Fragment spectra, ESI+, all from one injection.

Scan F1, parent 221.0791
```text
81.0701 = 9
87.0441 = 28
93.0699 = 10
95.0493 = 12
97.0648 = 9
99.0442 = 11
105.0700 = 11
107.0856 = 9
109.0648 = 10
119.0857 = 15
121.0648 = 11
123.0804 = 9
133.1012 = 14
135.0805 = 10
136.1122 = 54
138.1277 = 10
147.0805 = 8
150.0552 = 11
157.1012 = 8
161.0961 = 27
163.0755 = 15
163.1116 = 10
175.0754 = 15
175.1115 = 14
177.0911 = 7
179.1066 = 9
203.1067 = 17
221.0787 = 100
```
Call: C10H14NaO4+; most likely C10H14O4 as [M+Na]+. No structure assigned. This scan alone may not settle the call. (p = 0.71). Elutes at 1.7 min.
Peak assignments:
  81.0701 = C6H9+
  87.0441 = C4H7O2+
  93.0699 = C7H9+
  95.0493 = C6H7O+
  97.0648 = C6H9O+
  99.0442 = C5H7O2+
  105.0700 = C8H9+
  107.0856 = C8H11+
  109.0648 = C7H9O+
  119.0857 = C9H11+
  121.0648 = C8H9O+
  147.0805 = C10H11O+ (loss of H3NaO3)
  163.0755 = C10H11O2+ (loss of H3NaO2)
  221.0787 = C10H14NaO4+ precursor

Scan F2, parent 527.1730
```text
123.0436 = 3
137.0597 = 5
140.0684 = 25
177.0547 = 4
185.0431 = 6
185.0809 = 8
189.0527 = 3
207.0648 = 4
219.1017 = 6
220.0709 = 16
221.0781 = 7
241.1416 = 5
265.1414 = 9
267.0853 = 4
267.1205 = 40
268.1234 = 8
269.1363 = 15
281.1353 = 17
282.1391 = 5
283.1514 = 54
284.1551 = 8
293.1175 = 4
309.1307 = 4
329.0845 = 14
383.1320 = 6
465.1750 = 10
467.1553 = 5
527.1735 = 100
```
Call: Best ion formula, uncertain: C22H32NaO13+. (p = 0.67). Elutes at 1.7 min.
Peak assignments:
  123.0436 = C7H7O2+
  137.0597 = C8H9O2+
  177.0547 = C10H9O3+
  185.0431 = C6H10NaO5+
  185.0809 = C9H13O4+
  189.0527 = C9H10NaO3+
  207.0648 = C11H11O4+
  219.1017 = C13H15O3+
  220.0709 = C10H13NaO4+•
  221.0781 = C10H14NaO4+
  241.1416 = C11H22NaO4+
  265.1414 = C13H22NaO4+
  267.0853 = C11H16NaO6+
  267.1205 = C12H20NaO5+
  269.1363 = C12H22NaO5+
  281.1353 = C13H22NaO5+
  283.1514 = C13H24NaO5+
  293.1175 = C19H17O3+
  309.1307 = C14H22NaO6+
  329.0845 = C12H18NaO9+
  383.1320 = C16H24NaO9+
  465.1750 = C21H30NaO10+ (loss of CH2O3)
  467.1553 = C22H27O11+ (loss of H5NaO2)
  527.1735 = C22H32NaO13+ precursor

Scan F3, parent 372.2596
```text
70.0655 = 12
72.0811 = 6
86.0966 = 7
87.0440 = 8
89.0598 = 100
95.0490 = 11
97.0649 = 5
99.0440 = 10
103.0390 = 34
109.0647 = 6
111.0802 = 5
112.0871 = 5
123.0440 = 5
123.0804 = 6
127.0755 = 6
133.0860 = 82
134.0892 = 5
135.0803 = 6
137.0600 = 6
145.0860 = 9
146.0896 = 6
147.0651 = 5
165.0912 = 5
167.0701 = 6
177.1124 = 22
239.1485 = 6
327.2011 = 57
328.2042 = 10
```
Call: C16H38NO8+; most likely C16H34O8 as [M+NH4]+. No structure assigned. Likely class: Organooxygen compounds. (p = 0.83). Elutes at 1.7 min.
Structure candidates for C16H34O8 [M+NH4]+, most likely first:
  30% CCOCCOCCOCCOCCOCCOCCOCCO
  5% CCC(O)COCCOCCOCCOCCOCCOCCO
  65% not listed
Peak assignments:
  87.0440 = C4H7O2+
  89.0598 = C4H9O2+
  95.0490 = C6H7O+
  97.0649 = C6H9O+
  99.0440 = C5H7O2+
  103.0390 = C4H7O3+
  109.0647 = C7H9O+
  111.0802 = C7H11O+
  123.0440 = C7H7O2+
  127.0755 = C7H11O2+
  133.0860 = C6H13O3+
  137.0600 = C8H9O2+
  145.0860 = C7H13O3+
  147.0651 = C6H11O4+
  165.0912 = C10H13O2+
  167.0701 = C9H11O3+
  177.1124 = C8H17O4+
  239.1485 = C10H23O6+
  327.2011 = C14H31O8+ (loss of C2H7N)

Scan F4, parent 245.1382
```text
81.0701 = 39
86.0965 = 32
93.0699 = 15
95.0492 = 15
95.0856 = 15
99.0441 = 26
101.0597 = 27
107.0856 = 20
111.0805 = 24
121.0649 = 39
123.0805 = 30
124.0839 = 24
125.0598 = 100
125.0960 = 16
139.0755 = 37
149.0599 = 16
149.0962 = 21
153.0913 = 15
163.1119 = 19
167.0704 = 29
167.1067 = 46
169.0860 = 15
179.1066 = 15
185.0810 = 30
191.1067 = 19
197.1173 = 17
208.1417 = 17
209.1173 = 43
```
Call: Losses from the precursor: 2 H2O to 209.1173, 3 H2O to 191.1067. By mass alone: 125.0598 C7H9O2+, 111.0805 C7H11O+, 107.0856 C8H11+, 101.0597 C5H9O2+, 99.0441 C5H7O2+, 95.0856 C7H11+, 95.0492 C6H7O+, 93.0699 C7H9+, 86.0965 C5H12N+, 81.0701 C6H9+. Elutes at 1.8 min.

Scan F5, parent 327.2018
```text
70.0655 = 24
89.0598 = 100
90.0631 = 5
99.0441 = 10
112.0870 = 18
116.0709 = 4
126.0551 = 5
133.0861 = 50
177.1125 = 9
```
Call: By mass alone: 133.0861 C6H13O3+, 112.0870 C5H10N3+, 99.0441 C5H7O2+, 89.0598 C4H9O2+, 70.0655 C4H8N+. Elutes at 1.7 min.

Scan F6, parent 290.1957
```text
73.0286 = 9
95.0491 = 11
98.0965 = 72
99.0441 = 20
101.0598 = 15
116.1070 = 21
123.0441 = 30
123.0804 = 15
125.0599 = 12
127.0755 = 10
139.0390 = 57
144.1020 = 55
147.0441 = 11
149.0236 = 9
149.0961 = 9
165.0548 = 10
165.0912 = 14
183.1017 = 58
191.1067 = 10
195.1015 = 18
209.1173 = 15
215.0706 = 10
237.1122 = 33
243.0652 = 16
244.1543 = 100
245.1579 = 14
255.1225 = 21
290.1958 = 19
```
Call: Best ion formula, uncertain: C14H28NO5+. This scan alone may not settle the call. (p = 0.74). Elutes at 1.7 min.
Peak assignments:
  73.0286 = C3H5O2+
  95.0491 = C6H7O+
  98.0965 = C6H12N+
  99.0441 = C5H7O2+
  101.0598 = C5H9O2+
  116.1070 = C6H14NO+
  123.0441 = C7H7O2+
  125.0599 = C7H9O2+
  127.0755 = C7H11O2+
  139.0390 = C7H7O3+
  144.1020 = C7H14NO2+
  147.0441 = C9H7O2+
  191.1067 = C12H15O2+ (loss of C2H13NO3)
  195.1015 = C11H15O3+ (loss of C3H13NO2)
  209.1173 = C12H17O3+ (loss of C2H11NO2)
  244.1543 = C12H22NO4+ (loss of C2H6O)
  290.1958 = C14H28NO5+ precursor

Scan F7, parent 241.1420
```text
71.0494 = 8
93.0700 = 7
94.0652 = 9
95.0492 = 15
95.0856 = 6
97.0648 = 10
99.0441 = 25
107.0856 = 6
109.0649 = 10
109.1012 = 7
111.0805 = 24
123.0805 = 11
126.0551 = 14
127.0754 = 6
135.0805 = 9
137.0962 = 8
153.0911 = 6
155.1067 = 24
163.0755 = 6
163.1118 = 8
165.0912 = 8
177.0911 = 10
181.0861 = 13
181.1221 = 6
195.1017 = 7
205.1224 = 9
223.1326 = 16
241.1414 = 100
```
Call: C11H22NaO4+; most likely C11H22O4 as [M+Na]+. No structure assigned. This ion alone may not settle the call. (p = 0.82). Elutes at 1.8 min.
Peak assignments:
  71.0494 = C4H7O+
  93.0700 = C7H9+
  95.0492 = C6H7O+
  95.0856 = C7H11+
  97.0648 = C6H9O+
  99.0441 = C5H7O2+
  107.0856 = C8H11+
  109.0649 = C7H9O+
  109.1012 = C8H13+
  111.0805 = C7H11O+
  127.0754 = C7H11O2+
  137.0962 = C9H13O+
  153.0911 = C9H13O2+ (loss of C2H9NaO2)
  155.1067 = C9H15O2+ (loss of C2H7NaO2)
  163.1118 = C11H15O+ (loss of H7NaO3)
  181.1221 = C11H17O2+ (loss of H5NaO2)
  241.1414 = C11H22NaO4+ precursor

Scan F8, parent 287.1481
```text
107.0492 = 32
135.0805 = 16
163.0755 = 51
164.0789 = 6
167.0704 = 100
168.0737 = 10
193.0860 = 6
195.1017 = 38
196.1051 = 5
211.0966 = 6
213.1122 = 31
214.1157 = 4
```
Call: C14H23O6+; most likely C14H22O6 as [M+H]+. No structure assigned. (p = 0.87). Elutes at 1.8 min.
Structure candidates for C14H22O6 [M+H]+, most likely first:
  14% COc1cc(CCCO)cc(OC)c1OC(CO)CO
  86% not listed
Peak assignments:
  107.0492 = C7H7O+
  167.0704 = C9H11O3+
  193.0860 = C11H13O3+ (loss of C3H10O3)
  195.1017 = C11H15O3+ (loss of C3H8O3)
  211.0966 = C11H15O4+ (loss of C3H8O2)
  213.1122 = C11H17O4+ (loss of C3H6O2)

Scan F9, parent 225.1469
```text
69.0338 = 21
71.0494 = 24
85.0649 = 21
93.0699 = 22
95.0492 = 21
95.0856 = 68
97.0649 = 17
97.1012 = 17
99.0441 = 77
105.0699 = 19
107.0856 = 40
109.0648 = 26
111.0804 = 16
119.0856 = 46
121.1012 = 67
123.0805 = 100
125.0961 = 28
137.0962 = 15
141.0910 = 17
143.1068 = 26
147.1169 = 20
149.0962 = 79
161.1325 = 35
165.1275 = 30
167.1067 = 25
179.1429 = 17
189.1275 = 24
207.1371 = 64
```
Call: Losses from the precursor: H2O to 207.1371. By mass alone: 165.1275 C11H17O+, 161.1325 C12H17+, 147.1169 C11H15+, 143.1068 C8H15O2+, 141.0910 C8H13O2+, 137.0962 C9H13O+, 119.0856 C9H11+, 111.0804 C7H11O+, 109.0648 C7H9O+, 107.0856 C8H11+, 105.0699 C8H9+, 99.0441 C5H7O2+, 97.1012 C7H13+, 97.0649 C6H9O+, 95.0856 C7H11+, 95.0492 C6H7O+, 93.0699 C7H9+, 85.0649 C5H9O+, 71.0494 C4H7O+, 69.0338 C4H5O+. Elutes at 1.8 min.

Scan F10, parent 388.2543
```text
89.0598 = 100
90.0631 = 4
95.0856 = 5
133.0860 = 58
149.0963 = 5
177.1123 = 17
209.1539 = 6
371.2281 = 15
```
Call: Likely Octaethylene glycol, OCCOCCOCCOCCOCCOCCOCCOCCO (C16H34O9, [M+NH4]+). Likely class: Organooxygen compounds. (p = 0.88). Elutes at 1.8 min.
Structure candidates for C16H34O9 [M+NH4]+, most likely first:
  88% Octaethylene glycol, OCCOCCOCCOCCOCCOCCOCCOCCO
  12% not listed
Peak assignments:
  89.0598 = C4H9O2+ (piece *CCOCCO)
  95.0856 = C7H11+
  133.0860 = C6H13O3+ (piece *CCOCCOCCO)
  177.1123 = C8H17O4+ (piece *CCOCCOCCOCCO)
  209.1539 = C13H21O2+
  371.2281 = C16H35O9+ (loss of NH3)

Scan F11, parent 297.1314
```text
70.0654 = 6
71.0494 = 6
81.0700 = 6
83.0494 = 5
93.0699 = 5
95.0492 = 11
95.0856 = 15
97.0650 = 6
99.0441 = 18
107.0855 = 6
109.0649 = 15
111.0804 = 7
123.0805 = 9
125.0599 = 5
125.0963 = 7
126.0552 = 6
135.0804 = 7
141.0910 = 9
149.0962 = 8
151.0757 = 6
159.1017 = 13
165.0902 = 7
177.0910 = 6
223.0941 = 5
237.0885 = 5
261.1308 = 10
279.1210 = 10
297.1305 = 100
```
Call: Losses from the precursor: H2O to 279.1210, C5H8O4 to 165.0902. By mass alone: 159.1017 C8H15O3+, 141.0910 C8H13O2+, 126.0552 C6H8NO2+, 125.0599 C7H9O2+, 111.0804 C7H11O+, 109.0649 C7H9O+, 107.0855 C8H11+, 99.0441 C5H7O2+, 97.0650 C6H9O+, 95.0856 C7H11+, 95.0492 C6H7O+, 93.0699 C7H9+, 83.0494 C5H7O+, 81.0700 C6H9+, 71.0494 C4H7O+, 70.0654 C4H8N+. Elutes at 1.7 min.

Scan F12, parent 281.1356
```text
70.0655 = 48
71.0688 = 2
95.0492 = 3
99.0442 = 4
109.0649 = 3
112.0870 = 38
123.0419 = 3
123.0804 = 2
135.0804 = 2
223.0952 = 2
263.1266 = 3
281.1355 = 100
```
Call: Formula candidates: C11H17N6O3+, score 0.24. By mass alone: 112.0870 C5H10N3+, 109.0649 C7H9O+, 99.0442 C5H7O2+, 95.0492 C6H7O+, 70.0655 C4H8N+. Elutes at 1.7 min.

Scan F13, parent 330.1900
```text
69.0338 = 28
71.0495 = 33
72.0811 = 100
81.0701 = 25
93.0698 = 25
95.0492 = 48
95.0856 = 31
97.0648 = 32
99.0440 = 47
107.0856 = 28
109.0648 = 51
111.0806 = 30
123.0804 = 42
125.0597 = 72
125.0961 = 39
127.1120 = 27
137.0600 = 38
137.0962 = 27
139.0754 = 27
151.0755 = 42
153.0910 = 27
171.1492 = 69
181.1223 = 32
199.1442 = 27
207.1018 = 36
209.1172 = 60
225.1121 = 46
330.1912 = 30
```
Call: Best ion formula, uncertain: C16H28NO6+. This scan alone may not settle the call. (p = 0.77). Elutes at 1.8 min.
Peak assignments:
  69.0338 = C4H5O+
  71.0495 = C4H7O+
  81.0701 = C6H9+
  93.0698 = C7H9+
  95.0492 = C6H7O+
  95.0856 = C7H11+
  97.0648 = C6H9O+
  99.0440 = C5H7O2+
  107.0856 = C8H11+
  109.0648 = C7H9O+
  111.0806 = C7H11O+
  125.0597 = C7H9O2+
  127.1120 = C8H15O+
  137.0600 = C8H9O2+
  137.0962 = C9H13O+
  139.0754 = C8H11O2+
  151.0755 = C9H11O2+
  153.0910 = C9H13O2+
  181.1223 = C11H17O2+
  209.1172 = C12H17O3+
  225.1121 = C12H17O4+
  330.1912 = C16H28NO6+ precursor

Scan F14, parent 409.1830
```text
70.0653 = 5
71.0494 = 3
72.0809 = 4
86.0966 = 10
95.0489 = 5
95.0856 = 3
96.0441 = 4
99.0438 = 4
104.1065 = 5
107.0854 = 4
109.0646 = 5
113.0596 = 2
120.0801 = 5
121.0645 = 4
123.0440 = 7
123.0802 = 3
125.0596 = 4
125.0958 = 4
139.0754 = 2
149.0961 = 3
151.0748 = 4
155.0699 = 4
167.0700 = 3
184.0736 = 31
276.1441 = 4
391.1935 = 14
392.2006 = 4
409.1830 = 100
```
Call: By mass alone: 125.0596 C7H9O2+, 123.0440 C7H7O2+, 107.0854 C8H11+, 104.1065 C5H14NO+, 95.0856 C7H11+, 86.0966 C5H12N+, 72.0809 C4H10N+, 71.0494 C4H7O+, 70.0653 C4H8N+. Elutes at 1.7 min.

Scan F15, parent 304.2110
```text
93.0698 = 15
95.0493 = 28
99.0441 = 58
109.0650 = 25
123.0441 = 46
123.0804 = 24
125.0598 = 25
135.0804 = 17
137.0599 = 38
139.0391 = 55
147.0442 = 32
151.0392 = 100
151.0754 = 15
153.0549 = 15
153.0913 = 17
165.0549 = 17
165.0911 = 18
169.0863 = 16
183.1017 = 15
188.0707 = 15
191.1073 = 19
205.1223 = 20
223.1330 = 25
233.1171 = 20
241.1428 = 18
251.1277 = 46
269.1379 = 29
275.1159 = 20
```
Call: Best ion formula, uncertain: C15H30NO5+. This ion alone may not settle the call. (p = 0.71). Elutes at 1.7 min.
Peak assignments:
  93.0698 = C7H9+
  95.0493 = C6H7O+
  99.0441 = C5H7O2+
  109.0650 = C7H9O+
  123.0441 = C7H7O2+
  125.0598 = C7H9O2+
  137.0599 = C8H9O2+
  139.0391 = C7H7O3+
  147.0442 = C9H7O2+
  151.0392 = C8H7O3+
  151.0754 = C9H11O2+
  153.0549 = C8H9O3+
  153.0913 = C9H13O2+
  165.0549 = C9H9O3+
  165.0911 = C10H13O2+
  191.1073 = C12H15O2+
  205.1223 = C13H17O2+ (loss of C2H13NO3)
  223.1330 = C13H19O3+ (loss of C2H11NO2)
  241.1428 = C13H21O4+ (loss of C2H9NO)

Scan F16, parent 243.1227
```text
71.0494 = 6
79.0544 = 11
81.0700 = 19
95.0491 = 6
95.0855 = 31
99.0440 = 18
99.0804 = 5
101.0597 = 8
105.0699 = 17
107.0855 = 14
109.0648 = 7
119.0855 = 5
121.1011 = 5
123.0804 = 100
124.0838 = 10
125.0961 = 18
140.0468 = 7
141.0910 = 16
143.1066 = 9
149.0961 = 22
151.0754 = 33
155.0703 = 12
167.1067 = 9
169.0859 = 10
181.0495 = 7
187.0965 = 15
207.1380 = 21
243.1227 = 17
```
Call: C12H19O5+; most likely C12H18O5 as [M+H]+. No structure assigned. (p = 0.86). Elutes at 1.8 min.
Peak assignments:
  71.0494 = C4H7O+
  79.0544 = C6H7+
  81.0700 = C6H9+
  95.0491 = C6H7O+
  95.0855 = C7H11+
  99.0440 = C5H7O2+
  99.0804 = C6H11O+
  101.0597 = C5H9O2+
  105.0699 = C8H9+
  107.0855 = C8H11+
  109.0648 = C7H9O+
  119.0855 = C9H11+
  141.0910 = C8H13O2+
  143.1066 = C8H15O2+
  151.0754 = C9H11O2+ (loss of C3H8O3)
  155.0703 = C8H11O3+ (loss of C4H8O2)
  167.1067 = C10H15O2+ (loss of C2H4O3)
  169.0859 = C9H13O3+ (loss of C3H6O2)
  181.0495 = C9H9O4+ (loss of C3H10O)
  187.0965 = C9H15O4+ (loss of C3H4O)
  243.1227 = C12H19O5+ precursor

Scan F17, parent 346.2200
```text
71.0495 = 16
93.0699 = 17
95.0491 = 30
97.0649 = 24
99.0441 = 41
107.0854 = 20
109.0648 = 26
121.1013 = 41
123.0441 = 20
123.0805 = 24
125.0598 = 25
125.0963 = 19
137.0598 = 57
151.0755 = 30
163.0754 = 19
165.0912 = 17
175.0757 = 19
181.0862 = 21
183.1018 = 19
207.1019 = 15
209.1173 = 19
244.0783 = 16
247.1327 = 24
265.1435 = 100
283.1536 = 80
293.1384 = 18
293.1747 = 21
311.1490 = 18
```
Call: By mass alone: 125.0598 C7H9O2+, 123.0441 C7H7O2+, 109.0648 C7H9O+, 107.0854 C8H11+, 99.0441 C5H7O2+, 97.0649 C6H9O+, 95.0491 C6H7O+, 93.0699 C7H9+, 71.0495 C4H7O+. Elutes at 1.8 min.

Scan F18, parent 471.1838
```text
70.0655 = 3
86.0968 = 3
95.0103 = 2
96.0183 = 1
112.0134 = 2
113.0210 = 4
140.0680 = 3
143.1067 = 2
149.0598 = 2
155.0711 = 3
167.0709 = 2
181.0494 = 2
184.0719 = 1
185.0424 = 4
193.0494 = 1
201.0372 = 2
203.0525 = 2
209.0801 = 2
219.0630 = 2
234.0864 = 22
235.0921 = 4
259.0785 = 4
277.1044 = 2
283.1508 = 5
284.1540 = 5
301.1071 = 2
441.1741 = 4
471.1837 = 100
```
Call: Losses from the precursor: CH2O to 441.1741. By mass alone: 167.0709 C9H11O3+, 155.0711 C8H11O3+, 143.1067 C8H15O2+, 86.0968 C5H12N+, 70.0655 C4H8N+. Elutes at 1.8 min.

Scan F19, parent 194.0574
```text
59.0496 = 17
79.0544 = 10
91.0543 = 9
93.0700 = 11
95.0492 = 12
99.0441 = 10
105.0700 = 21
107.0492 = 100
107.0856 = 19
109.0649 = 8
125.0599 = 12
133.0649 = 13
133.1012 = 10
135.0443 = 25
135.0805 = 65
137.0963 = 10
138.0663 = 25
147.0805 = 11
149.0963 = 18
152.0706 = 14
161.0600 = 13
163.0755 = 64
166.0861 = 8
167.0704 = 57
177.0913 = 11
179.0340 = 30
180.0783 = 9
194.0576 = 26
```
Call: By mass alone: 138.0663 C6H8N3O+, 125.0599 C7H9O2+, 99.0441 C5H7O2+, 95.0492 C6H7O+, 91.0543 C7H7+, 79.0544 C6H7+, 59.0496 C3H7O+. Elutes at 1.6 min.

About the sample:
Source: Homo sapiens
Instrument: Q Exactive
Sample: method: C18 reverse phase, positive ESI, Q Exactive; material: oral cavity swab; time: day 3; extract: ethanol-water (9:1)
